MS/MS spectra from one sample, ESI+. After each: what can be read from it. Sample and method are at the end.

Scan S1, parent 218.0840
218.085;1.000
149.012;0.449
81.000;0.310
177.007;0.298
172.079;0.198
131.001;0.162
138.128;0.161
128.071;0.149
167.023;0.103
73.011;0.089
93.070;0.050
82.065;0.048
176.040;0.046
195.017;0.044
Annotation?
Likely formula C9H15NO3S ([M+H]+, ion C9H16NO3S+). Retention 87 s.

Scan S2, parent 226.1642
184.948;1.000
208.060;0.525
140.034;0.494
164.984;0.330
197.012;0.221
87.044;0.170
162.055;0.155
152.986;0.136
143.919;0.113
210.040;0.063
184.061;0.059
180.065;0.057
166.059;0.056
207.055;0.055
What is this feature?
No formula scored well. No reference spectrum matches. Retention 87 s.

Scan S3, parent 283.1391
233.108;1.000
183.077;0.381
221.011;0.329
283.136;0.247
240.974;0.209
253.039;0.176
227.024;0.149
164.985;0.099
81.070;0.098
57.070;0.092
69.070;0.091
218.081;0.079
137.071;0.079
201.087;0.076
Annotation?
By mass alone: 137.071 C7H9N2O+, 81.070 C6H9+, 69.070 C5H9+, 57.070 C4H9+. No formula scored well. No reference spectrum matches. Retention 89 s.

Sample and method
Organism or sample type: Equus quagga boehmi
Mass spectrometer: Q Exactive
Method: LC-MS/MS, Q Exactive, DDA
Material: feces
Extract: 50% methanol
Study: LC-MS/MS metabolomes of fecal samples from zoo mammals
